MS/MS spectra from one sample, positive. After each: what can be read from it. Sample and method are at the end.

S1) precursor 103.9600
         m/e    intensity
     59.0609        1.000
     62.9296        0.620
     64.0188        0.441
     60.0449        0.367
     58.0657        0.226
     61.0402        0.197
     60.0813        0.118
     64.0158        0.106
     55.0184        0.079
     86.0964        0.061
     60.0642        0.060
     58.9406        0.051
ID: No confident match or formula. tR 407 s.

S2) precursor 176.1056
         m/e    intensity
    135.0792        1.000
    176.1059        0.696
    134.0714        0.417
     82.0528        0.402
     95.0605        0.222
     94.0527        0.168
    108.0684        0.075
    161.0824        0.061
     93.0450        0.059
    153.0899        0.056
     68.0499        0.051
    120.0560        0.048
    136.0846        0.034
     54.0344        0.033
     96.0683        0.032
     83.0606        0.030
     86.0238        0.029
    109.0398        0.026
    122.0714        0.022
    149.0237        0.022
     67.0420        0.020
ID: Fragments with one fitting formula: 68.0499 C4H6N+. tR 407 s.

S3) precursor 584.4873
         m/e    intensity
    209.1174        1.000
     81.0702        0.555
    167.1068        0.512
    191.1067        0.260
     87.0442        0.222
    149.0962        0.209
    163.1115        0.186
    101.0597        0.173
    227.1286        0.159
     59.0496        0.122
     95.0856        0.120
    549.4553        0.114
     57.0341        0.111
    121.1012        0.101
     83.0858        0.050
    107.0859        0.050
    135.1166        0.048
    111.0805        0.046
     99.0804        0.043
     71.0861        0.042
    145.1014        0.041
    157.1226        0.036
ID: Ranked ion formulas (unconfirmed): C34H66NO6+, score 0.80. The first would be C34H62O6 as [M+NH4]+. Assuming C34H66NO6+: fragment formulas: 227.1286 C12H19O4+, 209.1174 C12H17O3+, 191.1067 C12H15O2+, 167.1068 C10H15O2+, 163.1115 C11H15O+, 149.0962 C10H13O+, 145.1014 C11H13+, 135.1166 C10H15+, 111.0805 C7H11O+, 107.0859 C8H11+, 101.0597 C5H9O2+, 99.0804 C6H11O+, 95.0856 C7H11+, 87.0442 C4H7O2+, 83.0858 C6H11+, 81.0702 C6H9+, 71.0861 C5H11+, 59.0496 C3H7O+, 57.0341 C3H5O+. tR 407 s.

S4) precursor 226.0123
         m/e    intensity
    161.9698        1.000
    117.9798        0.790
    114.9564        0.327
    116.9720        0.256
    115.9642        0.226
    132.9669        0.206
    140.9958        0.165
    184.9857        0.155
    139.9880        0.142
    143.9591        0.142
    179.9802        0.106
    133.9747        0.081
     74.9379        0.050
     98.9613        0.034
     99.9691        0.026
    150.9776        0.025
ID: Likely inorganic or metal-containing ion. tR 408 s.

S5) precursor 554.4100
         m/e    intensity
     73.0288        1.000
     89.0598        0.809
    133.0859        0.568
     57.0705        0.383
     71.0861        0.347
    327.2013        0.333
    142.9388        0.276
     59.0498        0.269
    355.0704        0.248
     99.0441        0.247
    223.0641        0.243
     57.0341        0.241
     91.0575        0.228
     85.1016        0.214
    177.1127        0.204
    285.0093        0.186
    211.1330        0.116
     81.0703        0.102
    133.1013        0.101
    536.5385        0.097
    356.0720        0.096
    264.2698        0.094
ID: Fragments with one fitting formula: 133.1013 C10H13+, 89.0598 C4H9O2+, 85.1016 C6H13+, 81.0703 C6H9+, 73.0288 C3H5O2+, 71.0861 C5H11+, 59.0498 C3H7O+, 57.0705 C4H9+, 57.0341 C3H5O+. tR 408 s.

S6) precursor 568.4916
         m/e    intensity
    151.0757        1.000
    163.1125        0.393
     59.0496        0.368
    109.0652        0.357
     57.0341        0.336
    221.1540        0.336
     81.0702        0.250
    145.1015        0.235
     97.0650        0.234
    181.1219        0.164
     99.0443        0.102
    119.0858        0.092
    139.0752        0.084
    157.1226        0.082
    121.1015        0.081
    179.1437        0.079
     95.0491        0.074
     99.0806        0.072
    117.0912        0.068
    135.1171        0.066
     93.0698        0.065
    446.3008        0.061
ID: Ranked ion formulas (unconfirmed): C34H66NO5+, score 0.65. The first would be C34H62O5 as [M+NH4]+. Assuming C34H66NO5+: fragments: 221.1540 C14H21O2+, 181.1219 C11H17O2+, 179.1437 C12H19O+, 163.1125 C11H15O+, 157.1226 C9H17O2+, 151.0757 C9H11O2+, 145.1015 C11H13+, 139.0752 C8H11O2+, 135.1171 C10H15+, 119.0858 C9H11+, 117.0912 C6H13O2+, 109.0652 C7H9O+, 99.0806 C6H11O+, 99.0443 C5H7O2+, 97.0650 C6H9O+, 95.0491 C6H7O+, 93.0698 C7H9+, 81.0702 C6H9+, 59.0496 C3H7O+, 57.0341 C3H5O+. tR 410 s.

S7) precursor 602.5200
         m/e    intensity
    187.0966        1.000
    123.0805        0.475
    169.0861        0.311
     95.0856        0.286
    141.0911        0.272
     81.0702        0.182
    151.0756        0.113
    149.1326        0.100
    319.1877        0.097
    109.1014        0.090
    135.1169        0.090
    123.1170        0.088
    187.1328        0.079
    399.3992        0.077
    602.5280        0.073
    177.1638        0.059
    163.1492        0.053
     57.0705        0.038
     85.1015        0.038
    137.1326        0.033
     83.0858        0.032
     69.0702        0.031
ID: Fragments with one fitting formula: 163.1492 C12H19+, 149.1326 C11H17+, 135.1169 C10H15+, 123.1170 C9H15+, 109.1014 C8H13+, 95.0856 C7H11+, 81.0702 C6H9+. tR 410 s.

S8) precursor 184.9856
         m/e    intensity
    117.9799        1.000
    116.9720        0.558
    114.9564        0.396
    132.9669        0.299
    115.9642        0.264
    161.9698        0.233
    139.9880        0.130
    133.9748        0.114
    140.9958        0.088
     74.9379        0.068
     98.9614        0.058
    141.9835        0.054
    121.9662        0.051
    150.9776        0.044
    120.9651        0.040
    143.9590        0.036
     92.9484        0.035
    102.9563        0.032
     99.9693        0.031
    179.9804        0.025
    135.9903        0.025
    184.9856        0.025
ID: Likely inorganic or metal-containing ion. tR 411 s.

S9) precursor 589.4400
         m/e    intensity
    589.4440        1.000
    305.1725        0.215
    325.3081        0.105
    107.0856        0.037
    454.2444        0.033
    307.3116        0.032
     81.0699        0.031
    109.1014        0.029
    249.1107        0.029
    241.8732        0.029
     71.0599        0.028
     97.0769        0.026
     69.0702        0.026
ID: Fragments with one fitting formula: 109.1014 C8H13+, 107.0856 C8H11+, 97.0769 C5H9N2+, 81.0699 C6H9+, 71.0599 C3H7N2+, 69.0702 C5H9+. tR 412 s.

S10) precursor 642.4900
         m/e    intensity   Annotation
     87.0442        1.000    C4H7O2+
     73.0288        0.801    C3H5O2+
     59.0496        0.771     C3H7O+
    369.2272        0.462  C20H33O6+
     57.0703        0.378      C4H9+
     89.0598        0.373
    189.1127        0.350   C9H17O4+
    125.0959        0.320    C8H13O+
     71.0859        0.305     C5H11+
     57.0340        0.281     C3H5O+
    117.0909        0.249   C6H13O2+
     85.1013        0.230     C6H13+
     95.0856        0.132     C7H11+
     97.1013        0.120     C7H13+
     69.0702        0.117      C5H9+
    133.0859        0.110
     83.0856        0.091     C6H11+
    149.0958        0.087   C10H13O+
     81.0700        0.081      C6H9+
    513.2561        0.077
    227.1283        0.071  C12H19O4+
    446.2371        0.070
ID: Best ion formula, uncertain: C36H68NO8+. This ion alone may not settle the call. tR 413 s.

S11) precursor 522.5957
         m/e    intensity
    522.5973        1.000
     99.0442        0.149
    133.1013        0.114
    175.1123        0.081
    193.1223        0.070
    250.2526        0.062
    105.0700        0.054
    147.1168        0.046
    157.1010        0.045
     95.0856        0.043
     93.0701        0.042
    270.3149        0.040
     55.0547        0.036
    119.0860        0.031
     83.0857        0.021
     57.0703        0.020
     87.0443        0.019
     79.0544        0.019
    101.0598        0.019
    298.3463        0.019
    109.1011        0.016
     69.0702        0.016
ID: Best ion formula, uncertain: C36H76N+. A better scan would help confirm this. tR 414 s.

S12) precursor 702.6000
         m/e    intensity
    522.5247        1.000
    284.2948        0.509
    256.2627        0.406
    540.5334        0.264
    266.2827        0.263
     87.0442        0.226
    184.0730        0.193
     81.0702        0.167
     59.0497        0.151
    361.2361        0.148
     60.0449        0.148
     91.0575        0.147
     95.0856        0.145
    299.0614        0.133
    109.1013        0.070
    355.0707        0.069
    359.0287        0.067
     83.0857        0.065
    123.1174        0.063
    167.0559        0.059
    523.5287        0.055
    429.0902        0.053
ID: Fragments with one fitting formula: 123.1174 C9H15+, 109.1013 C8H13+, 95.0856 C7H11+, 87.0442 C4H7O2+, 83.0857 C6H11+, 81.0702 C6H9+, 60.0449 C2H6NO+, 59.0497 C3H7O+. tR 415 s.

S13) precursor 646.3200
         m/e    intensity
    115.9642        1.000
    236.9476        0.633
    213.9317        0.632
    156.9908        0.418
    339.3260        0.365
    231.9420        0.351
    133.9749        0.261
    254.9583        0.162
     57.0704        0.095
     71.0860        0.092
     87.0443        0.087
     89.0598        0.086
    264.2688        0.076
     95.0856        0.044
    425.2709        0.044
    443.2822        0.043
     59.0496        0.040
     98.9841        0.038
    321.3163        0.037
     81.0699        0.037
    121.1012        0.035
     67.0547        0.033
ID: Fragments with one fitting formula: 89.0598 C4H9O2+, 87.0443 C4H7O2+, 71.0860 C5H11+, 57.0704 C4H9+. tR 416 s.

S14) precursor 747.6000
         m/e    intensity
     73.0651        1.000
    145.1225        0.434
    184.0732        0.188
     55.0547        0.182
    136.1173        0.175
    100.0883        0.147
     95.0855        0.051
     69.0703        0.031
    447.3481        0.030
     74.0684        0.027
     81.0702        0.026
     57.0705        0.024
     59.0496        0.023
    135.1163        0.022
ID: Fragments with one fitting formula: 95.0855 C7H11+, 73.0651 C4H9O+, 55.0547 C4H7+. Ranked ion formulas (unconfirmed): C41H84N2O7P+, score 0.47. tR 416 s.

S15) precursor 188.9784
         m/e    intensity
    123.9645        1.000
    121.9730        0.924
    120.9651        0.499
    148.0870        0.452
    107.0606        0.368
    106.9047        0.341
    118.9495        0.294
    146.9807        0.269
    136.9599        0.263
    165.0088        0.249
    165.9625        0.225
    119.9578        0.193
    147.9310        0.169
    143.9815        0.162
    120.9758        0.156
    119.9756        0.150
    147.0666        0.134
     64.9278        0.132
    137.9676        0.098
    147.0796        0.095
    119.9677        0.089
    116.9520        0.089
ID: Likely inorganic or metal-containing ion. tR 417 s.

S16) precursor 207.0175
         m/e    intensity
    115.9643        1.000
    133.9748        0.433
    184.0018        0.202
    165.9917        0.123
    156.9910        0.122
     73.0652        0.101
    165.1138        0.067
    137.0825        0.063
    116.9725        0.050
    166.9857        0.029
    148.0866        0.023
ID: Likely inorganic or metal-containing ion. A better scan would help confirm this. tR 417 s.

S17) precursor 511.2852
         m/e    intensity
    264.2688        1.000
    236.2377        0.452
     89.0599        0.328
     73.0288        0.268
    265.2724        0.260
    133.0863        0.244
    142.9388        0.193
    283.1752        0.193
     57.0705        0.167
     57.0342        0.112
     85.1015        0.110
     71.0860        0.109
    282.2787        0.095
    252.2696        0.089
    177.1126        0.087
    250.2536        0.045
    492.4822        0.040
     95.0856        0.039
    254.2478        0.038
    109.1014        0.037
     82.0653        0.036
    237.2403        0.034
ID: Fragments with one fitting formula: 133.0863 C6H13O3+, 89.0599 C4H9O2+, 85.1015 C6H13+, 73.0288 C3H5O2+, 71.0860 C5H11+, 57.0705 C4H9+, 57.0342 C3H5O+. Ranked ion formulas (unconfirmed): C22H43N2O11+, score 0.19. tR 418 s.

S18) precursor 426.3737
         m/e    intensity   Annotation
    426.3738        1.000 C29H48NO+ (precursor)
    367.3368        0.374 C27H43+ (C2H5NO lost)
    159.1172        0.322    C12H15+
    384.3633        0.290 C27H46N+ (C2H2O lost)
     95.0857        0.123     C7H11+
    147.1170        0.096    C11H15+
    161.1329        0.090    C12H17+
    109.1015        0.086     C8H13+
     81.0701        0.077      C6H9+
    173.1322        0.072    C13H17+
    121.1011        0.071
    145.1013        0.067    C11H13+
    123.1171        0.066     C9H15+
    149.1332        0.056    C11H17+
    135.1167        0.054    C10H15+
    107.0860        0.052     C8H11+
    255.2113        0.050 C19H27+ (C10H21NO lost)
     83.0858        0.046     C6H11+
    218.1543        0.044  C14H20NO+
     60.0449        0.042    C2H6NO+
    368.3398        0.042
    133.1013        0.040    C10H13+
ID: Best ion formula, uncertain: C29H48NO+. Likely class: Steroids and steroid derivatives. tR 418 s.
Chance of each structure: CC(=O)NC1CCC2(C)C(=CC=C3C2CCC2(C)C3CCC2C(C)CCCC(C)C)C1 as [M+H]+, p=7% | CC(=O)NC1CC2C3CCC(C(C)CCCC(C)C)C3(C)CCC2C2(C)CCC(O)CC12O as [M+H-2H2O]+, p=4% | other, p=89%

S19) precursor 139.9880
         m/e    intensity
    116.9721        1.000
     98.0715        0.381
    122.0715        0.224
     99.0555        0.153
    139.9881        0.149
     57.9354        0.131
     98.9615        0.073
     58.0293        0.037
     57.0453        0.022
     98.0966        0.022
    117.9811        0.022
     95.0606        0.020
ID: Likely inorganic or metal-containing ion. A better scan would help confirm this. tR 419 s.

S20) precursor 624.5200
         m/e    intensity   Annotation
    195.1017        1.000  C11H15O3+
    183.1018        0.815  C10H15O3+
    167.1069        0.587  C10H15O2+
    151.1119        0.366   C10H15O+
    165.0919        0.310  C10H13O2+
    295.1909        0.301  C17H27O4+
    109.1012        0.295     C8H13+
     87.0443        0.292    C4H7O2+
    153.0912        0.285   C9H13O2+
    133.1013        0.267    C10H13+
    213.1126        0.262  C11H17O4+
    277.1799        0.252  C17H25O3+
    125.0963        0.243    C8H13O+
    149.0963        0.232   C10H13O+
    107.0854        0.209     C8H11+
    169.0862        0.183   C9H13O3+
    411.3633        0.180
    259.1705        0.178  C17H23O2+
     93.0702        0.108      C7H9+
     59.0497        0.107     C3H7O+
    177.0916        0.103  C11H13O2+
     95.0858        0.099     C7H11+
ID: Best ion formula, uncertain: C37H70NO6+. tR 419 s.

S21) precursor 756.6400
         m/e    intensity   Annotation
    227.1283        1.000  C12H19O4+
    483.3684        0.739  C28H51O6+
    125.0963        0.437    C8H13O+
     97.1014        0.337     C7H13+
    189.1124        0.316   C9H17O4+
     95.0856        0.299     C7H11+
     57.0705        0.291      C4H9+
     71.0859        0.234     C5H11+
    551.5034        0.215  C35H67O4+
     81.0701        0.209      C6H9+
     83.0857        0.204     C6H11+
    109.1015        0.178     C8H13+
     85.1015        0.173     C6H13+
     67.0547        0.122      C5H7+
    107.0856        0.118     C8H11+
     69.0703        0.118      C5H9+
    123.1168        0.096     C9H15+
     55.0549        0.089      C4H7+
    484.3717        0.084
     59.0497        0.076     C3H7O+
    313.2745        0.068  C19H37O3+
    239.2366        0.066   C16H31O+
ID: Best ion formula, uncertain: C44H86NO8+. tR 420 s.

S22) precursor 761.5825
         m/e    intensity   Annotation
    761.5930        1.000
    184.0734        0.954 C5H15NO4P+
    211.0949        0.619
     95.0855        0.368     C7H11+
     81.0701        0.354      C6H9+
     59.0496        0.353     C3H7O+
    505.3501        0.287
     71.0859        0.276     C5H11+
     57.0705        0.275      C4H9+
    109.1013        0.247     C8H13+
     85.1008        0.164     C6H13+
     83.0858        0.099     C6H11+
     91.0573        0.082
    125.0961        0.080    C8H13O+
     97.1012        0.078     C7H13+
     86.0963        0.070    C5H12N+
    376.7695        0.067
     69.0704        0.065      C5H9+
     67.0545        0.064      C5H7+
    133.0992        0.063
     87.0441        0.061    C4H7O2+
     69.9668        0.055
ID: Best ion formula, uncertain: C41H82N2O8P+. Likely class: Glycerophospholipids. A better scan would help confirm this. tR 421 s.

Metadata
Species: Homo sapiens
MS platform: Q Exactive
Study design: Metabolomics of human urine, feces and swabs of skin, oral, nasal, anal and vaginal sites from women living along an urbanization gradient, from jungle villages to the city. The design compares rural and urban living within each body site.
Extract: ethanol-water (9:1)
Clinical group: healthy
Method: C18 positive ESI, Q Exactive
Material: vagina
Data set: Amerindians UrbanizationGradient
Accession: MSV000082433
